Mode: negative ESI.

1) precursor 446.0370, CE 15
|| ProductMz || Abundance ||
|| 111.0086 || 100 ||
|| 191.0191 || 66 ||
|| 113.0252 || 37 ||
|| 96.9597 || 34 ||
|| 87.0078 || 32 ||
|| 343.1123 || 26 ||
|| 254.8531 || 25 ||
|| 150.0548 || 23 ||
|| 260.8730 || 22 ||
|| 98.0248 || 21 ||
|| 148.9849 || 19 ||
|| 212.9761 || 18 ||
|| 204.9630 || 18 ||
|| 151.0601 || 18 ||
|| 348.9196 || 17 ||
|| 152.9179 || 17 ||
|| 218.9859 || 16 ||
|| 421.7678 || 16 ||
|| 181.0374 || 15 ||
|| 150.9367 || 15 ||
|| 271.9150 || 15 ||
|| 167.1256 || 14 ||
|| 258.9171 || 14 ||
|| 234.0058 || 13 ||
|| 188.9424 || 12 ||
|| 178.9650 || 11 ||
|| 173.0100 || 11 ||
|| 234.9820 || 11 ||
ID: Unassigned. Eluted at 1.0 min.

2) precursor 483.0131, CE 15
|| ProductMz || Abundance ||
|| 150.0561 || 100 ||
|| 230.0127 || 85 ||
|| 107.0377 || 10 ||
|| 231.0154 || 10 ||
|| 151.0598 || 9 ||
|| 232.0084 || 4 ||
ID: Formula candidates: C18H15N2O10S2-, score 0.10. Eluted at 1.9 min.

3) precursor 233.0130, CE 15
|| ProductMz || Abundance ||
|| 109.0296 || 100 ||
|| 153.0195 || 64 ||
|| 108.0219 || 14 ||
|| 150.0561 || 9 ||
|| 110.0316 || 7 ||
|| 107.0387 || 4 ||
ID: Best ion formula, uncertain: C8H9O6S-. Eluted at 2.0 min.
Fragment ions: 109.0296 C6H5O2-; 153.0195 C7H5O4- loss of CH4O2S

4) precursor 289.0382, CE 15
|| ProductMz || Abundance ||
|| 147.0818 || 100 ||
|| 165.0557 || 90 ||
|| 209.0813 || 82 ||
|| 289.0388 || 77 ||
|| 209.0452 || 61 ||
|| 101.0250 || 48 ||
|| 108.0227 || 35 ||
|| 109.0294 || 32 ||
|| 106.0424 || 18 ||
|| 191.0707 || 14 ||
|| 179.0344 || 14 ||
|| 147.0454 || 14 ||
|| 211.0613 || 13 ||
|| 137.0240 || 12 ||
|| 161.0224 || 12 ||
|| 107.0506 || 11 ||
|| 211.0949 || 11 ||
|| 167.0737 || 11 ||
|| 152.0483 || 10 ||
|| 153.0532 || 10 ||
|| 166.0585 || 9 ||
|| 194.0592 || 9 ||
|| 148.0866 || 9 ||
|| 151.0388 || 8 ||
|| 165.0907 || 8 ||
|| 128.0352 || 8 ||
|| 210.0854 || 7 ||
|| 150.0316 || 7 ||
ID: Best ion formula, uncertain: C11H13O7S-. Eluted at 2.2 min.
Fragment ions: 101.0250 C4H5O3-; 107.0506 C7H7O-; 109.0294 C6H5O2-; 137.0240 C7H5O3-; 147.0454 C9H7O2-; 147.0818 C10H11O-; 165.0557 C9H9O3-; 179.0344 C9H7O4-; 191.0707 C11H11O3- loss of H2O4S; 209.0452 C10H9O5- loss of CH4O2S; 209.0813 C11H13O4- loss of SO3; 211.0613 C10H11O5- loss of CH2O2S; 289.0388 precursor
Structure candidates for C11H14O7S [M-H]-, most likely first: 4-Hydroxy-5-(3'-hydroxyphenyl)-valeric acid-3'-O-sulphate, O=C(O)CCC(O)Cc1cccc(OS(=O)(=O)O)c1 (0.20); 4-Hydroxy-5-(4'-hydroxyphenyl)-valeric acid-4'-O-sulphate, O=C(O)CCC(O)Cc1ccc(OS(=O)(=O)O)cc1 (0.14); (3,4,5-trimethoxybenzoyl)oxymethanesulfinic acid, COc1cc(C(=O)OCS(=O)O)cc(OC)c1OC (0.03); not listed (0.63)

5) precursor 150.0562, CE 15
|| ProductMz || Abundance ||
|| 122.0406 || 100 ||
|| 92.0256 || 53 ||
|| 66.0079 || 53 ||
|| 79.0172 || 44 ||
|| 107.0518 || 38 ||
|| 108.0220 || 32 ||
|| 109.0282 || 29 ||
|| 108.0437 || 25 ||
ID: Best ion formula, uncertain: C8H8NO2-. Some main peaks are unassigned, so the spectrum may be mixed. Eluted at 2.6 min.

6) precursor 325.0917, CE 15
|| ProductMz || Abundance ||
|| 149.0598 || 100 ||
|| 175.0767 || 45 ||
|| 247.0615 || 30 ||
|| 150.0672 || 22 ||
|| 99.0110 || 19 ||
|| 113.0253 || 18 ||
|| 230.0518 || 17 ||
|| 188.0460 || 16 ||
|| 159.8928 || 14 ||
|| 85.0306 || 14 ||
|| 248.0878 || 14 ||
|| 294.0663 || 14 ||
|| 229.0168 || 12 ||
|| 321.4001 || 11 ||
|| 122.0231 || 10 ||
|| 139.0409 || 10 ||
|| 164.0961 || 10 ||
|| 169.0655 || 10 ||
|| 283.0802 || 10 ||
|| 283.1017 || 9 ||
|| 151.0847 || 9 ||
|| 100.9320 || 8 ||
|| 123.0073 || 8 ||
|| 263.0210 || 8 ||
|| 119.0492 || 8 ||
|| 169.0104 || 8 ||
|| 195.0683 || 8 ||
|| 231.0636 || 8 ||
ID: Losses from the precursor: C2H2O to 283.0802, C6H8O6 to 149.0598. Formula candidates: C9H18N4O7P-, score 0.11. Eluted at 3.1 min.

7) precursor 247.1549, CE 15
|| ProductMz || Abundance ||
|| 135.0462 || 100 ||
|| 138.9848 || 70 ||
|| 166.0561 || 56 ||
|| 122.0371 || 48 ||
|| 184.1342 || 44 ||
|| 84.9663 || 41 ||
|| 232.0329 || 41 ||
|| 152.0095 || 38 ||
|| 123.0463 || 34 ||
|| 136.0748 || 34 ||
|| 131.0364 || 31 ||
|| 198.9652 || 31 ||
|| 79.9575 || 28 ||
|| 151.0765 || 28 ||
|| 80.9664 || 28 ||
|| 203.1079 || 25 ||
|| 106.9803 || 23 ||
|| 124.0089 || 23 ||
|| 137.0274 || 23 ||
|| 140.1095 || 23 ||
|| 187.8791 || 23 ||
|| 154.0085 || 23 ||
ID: Unknown. Eluted at 3.7 min.

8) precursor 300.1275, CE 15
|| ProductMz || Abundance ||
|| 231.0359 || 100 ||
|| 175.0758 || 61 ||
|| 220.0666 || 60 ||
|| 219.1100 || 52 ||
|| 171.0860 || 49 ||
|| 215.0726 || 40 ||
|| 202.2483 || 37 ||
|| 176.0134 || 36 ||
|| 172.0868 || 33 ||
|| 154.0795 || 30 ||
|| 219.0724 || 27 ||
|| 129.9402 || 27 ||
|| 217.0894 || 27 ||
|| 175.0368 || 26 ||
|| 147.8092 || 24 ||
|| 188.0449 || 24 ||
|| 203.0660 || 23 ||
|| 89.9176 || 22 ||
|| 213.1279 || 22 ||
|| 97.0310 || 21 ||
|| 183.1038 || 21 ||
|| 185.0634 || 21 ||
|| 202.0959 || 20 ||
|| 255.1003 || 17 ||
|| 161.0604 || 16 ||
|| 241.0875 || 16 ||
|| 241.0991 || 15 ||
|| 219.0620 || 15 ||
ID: Losses from the precursor: C5H7NO3 to 171.0860. Eluted at 4.2 min.

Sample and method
Acquired on: Waters SYNAPT G2-S
